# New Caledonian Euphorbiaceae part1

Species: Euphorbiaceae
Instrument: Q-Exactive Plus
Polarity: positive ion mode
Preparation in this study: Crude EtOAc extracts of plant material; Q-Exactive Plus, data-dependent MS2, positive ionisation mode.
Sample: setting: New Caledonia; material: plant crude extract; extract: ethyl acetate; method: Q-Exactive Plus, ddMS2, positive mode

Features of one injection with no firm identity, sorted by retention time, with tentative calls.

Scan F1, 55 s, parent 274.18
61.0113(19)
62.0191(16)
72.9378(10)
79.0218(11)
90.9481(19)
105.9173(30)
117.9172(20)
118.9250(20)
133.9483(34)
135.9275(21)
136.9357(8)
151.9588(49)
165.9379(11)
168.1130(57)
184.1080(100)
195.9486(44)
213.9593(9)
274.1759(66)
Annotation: Not annotated.

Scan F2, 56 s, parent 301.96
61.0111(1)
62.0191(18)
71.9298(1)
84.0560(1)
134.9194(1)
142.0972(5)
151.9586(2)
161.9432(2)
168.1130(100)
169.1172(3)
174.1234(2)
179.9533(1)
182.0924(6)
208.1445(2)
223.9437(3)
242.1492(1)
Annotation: Likely inorganic or metal-containing ion. A better scan would help confirm this.

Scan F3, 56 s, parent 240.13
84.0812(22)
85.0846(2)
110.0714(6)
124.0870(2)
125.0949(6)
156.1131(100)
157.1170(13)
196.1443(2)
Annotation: Low-mass fragments fit 156.1131 C7H14N3O+.

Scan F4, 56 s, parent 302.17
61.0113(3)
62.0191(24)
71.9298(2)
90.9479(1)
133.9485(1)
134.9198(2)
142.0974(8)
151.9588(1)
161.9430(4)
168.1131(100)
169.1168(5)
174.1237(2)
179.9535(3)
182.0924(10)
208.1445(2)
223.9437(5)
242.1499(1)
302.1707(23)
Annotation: Low-mass fragments fit 168.1131 C8H14N3O+, 142.0974 C6H12N3O+.

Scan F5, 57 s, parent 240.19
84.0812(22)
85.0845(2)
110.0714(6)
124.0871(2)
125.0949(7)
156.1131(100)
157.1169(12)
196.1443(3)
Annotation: Not annotated.

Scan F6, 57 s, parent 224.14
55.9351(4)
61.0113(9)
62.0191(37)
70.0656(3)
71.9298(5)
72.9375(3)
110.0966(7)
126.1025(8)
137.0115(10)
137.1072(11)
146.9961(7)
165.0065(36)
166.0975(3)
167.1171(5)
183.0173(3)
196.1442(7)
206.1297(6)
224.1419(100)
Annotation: Low-mass fragments fit 166.0975 C8H12N3O+, 137.1072 C8H13N2+, 126.1025 C6H12N3+, 110.0966 C7H12N+, 70.0656 C4H8N+.

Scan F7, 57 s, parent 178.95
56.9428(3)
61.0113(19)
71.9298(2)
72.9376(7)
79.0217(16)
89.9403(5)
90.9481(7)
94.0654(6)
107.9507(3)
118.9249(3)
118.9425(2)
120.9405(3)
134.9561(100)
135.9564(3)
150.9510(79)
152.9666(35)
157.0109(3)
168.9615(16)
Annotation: Likely inorganic or metal-containing ion.

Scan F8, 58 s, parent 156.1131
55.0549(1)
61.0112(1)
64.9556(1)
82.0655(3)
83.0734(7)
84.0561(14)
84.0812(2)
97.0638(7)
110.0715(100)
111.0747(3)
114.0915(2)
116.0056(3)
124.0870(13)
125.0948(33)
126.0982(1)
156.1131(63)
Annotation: Low-mass fragments fit 124.0870 C6H10N3+, 110.0715 C5H8N3+.

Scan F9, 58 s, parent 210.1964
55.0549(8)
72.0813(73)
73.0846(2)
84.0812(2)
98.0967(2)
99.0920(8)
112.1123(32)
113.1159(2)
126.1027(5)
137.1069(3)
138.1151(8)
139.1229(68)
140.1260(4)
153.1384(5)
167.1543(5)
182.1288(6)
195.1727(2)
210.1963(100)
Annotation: Low-mass fragments fit 167.1543 C10H19N2+, 153.1384 C9H17N2+, 139.1229 C8H15N2+, 126.1027 C6H12N3+, 112.1123 C7H14N+, 99.0920 C5H11N2+, 72.0813 C4H10N+, 55.0549 C4H7+.

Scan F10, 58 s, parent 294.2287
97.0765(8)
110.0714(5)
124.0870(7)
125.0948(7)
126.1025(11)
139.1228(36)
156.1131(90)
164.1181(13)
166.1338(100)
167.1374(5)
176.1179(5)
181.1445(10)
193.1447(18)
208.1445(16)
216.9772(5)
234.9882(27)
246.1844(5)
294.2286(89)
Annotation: Low-mass fragments fit 166.1338 C9H16N3+, 164.1181 C9H14N3+, 156.1131 C7H14N3O+, 139.1228 C8H15N2+, 126.1025 C6H12N3+, 124.0870 C6H10N3+, 110.0714 C5H8N3+, 97.0765 C5H9N2+.

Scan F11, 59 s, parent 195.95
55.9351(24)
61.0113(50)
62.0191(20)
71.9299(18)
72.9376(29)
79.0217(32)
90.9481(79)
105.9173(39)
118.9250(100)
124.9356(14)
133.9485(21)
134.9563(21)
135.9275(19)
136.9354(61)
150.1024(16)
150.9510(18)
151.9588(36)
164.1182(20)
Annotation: Likely inorganic or metal-containing ion.

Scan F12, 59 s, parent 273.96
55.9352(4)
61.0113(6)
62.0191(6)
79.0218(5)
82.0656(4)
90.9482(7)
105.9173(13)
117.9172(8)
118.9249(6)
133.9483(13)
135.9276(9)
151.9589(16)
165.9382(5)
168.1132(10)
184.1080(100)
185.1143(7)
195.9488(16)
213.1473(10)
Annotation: Likely inorganic or metal-containing ion.

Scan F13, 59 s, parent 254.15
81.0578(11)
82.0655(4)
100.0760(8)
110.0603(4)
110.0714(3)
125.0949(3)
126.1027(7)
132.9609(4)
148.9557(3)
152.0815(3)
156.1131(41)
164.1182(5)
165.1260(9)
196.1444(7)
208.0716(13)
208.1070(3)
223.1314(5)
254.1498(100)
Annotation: Low-mass fragments fit 164.1182 C9H14N3+, 156.1131 C7H14N3O+, 152.0815 C7H10N3O+, 126.1027 C6H12N3+, 110.0714 C5H8N3+, 110.0603 C6H8NO+, 100.0760 C5H10NO+, 82.0655 C5H8N+.

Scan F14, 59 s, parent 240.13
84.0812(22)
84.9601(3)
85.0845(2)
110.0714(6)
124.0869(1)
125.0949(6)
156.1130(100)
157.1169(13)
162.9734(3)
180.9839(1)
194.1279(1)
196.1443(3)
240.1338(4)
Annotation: Low-mass fragments fit 156.1130 C7H14N3O+.

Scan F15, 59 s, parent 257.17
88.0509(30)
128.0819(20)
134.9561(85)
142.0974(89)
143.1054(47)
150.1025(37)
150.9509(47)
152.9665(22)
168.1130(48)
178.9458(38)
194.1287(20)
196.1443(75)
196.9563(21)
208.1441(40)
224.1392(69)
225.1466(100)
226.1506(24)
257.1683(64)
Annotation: Low-mass fragments fit 168.1130 C8H14N3O+, 150.1025 C8H12N3+, 142.0974 C6H12N3O+.

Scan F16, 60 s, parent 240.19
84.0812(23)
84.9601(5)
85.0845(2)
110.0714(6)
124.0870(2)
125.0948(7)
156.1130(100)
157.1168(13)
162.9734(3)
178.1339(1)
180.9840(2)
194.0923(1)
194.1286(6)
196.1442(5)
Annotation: No annotation.

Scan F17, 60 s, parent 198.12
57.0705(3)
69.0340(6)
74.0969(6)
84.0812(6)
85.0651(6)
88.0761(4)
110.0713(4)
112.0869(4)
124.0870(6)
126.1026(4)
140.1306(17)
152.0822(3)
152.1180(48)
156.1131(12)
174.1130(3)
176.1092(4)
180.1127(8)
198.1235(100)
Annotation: Low-mass fragments fit 88.0761 C4H10NO+, 85.0651 C5H9O+, 84.0812 C5H10N+, 74.0969 C4H12N+, 57.0705 C4H9+.

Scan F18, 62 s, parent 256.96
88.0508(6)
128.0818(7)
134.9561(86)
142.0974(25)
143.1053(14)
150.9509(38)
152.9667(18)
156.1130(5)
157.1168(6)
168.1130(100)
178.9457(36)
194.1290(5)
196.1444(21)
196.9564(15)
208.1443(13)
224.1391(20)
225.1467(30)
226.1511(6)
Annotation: Likely inorganic or metal-containing ion. A better scan would help confirm this.

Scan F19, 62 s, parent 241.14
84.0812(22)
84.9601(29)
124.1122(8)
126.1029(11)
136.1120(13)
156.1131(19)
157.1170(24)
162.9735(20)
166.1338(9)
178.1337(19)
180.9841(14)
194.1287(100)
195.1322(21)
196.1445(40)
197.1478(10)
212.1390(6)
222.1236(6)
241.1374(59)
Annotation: Low-mass fragments fit 156.1131 C7H14N3O+, 126.1029 C6H12N3+.

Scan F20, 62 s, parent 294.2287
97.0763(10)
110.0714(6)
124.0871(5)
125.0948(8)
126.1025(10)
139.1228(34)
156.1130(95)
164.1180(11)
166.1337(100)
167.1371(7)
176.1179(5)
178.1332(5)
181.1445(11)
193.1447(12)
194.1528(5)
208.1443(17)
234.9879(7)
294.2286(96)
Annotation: Low-mass fragments fit 166.1337 C9H16N3+, 164.1180 C9H14N3+, 156.1130 C7H14N3O+, 139.1228 C8H15N2+, 126.1025 C6H12N3+, 124.0871 C6H10N3+, 110.0714 C5H8N3+, 97.0763 C5H9N2+.

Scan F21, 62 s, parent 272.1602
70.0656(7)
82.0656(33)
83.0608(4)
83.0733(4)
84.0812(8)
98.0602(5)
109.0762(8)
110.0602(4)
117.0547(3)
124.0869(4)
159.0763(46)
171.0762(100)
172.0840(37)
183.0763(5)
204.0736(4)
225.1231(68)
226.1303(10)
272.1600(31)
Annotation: Low-mass fragments fit 171.0762 C7H11N2O3+, 159.0763 C6H11N2O3+, 109.0762 C6H9N2+, 84.0812 C5H10N+, 82.0656 C5H8N+, 70.0656 C4H8N+.

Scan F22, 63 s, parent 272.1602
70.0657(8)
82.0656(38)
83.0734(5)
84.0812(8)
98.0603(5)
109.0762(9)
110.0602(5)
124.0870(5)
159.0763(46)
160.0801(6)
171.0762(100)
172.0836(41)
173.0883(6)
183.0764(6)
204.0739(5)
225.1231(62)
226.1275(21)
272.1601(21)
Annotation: Low-mass fragments fit 171.0762 C7H11N2O3+, 159.0763 C6H11N2O3+, 110.0602 C6H8NO+, 109.0762 C6H9N2+, 84.0812 C5H10N+, 82.0656 C5H8N+, 70.0657 C4H8N+.

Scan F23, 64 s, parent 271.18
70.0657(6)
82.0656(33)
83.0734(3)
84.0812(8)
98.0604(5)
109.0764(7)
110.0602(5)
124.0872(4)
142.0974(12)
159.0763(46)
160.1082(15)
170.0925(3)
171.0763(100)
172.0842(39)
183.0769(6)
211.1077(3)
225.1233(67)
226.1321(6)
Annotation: Low-mass fragments fit 109.0764 C6H9N2+, 84.0812 C5H10N+, 82.0656 C5H8N+, 70.0657 C4H8N+.

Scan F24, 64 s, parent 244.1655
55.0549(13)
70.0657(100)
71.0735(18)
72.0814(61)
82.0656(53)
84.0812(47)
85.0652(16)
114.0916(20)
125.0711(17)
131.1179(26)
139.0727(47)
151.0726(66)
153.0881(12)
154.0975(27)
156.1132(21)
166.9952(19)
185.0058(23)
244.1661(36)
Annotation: Low-mass fragments fit 156.1132 C7H14N3O+, 154.0975 C7H12N3O+, 125.0711 C6H9N2O+, 114.0916 C6H12NO+, 85.0652 C5H9O+, 84.0812 C5H10N+, 82.0656 C5H8N+, 72.0814 C4H10N+, 70.0657 C4H8N+, 55.0549 C4H7+.

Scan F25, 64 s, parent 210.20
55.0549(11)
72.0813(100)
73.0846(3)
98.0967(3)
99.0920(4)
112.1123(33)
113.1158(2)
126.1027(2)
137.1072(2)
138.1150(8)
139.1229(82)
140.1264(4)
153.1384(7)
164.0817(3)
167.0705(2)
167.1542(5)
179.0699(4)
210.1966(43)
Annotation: Unassigned.
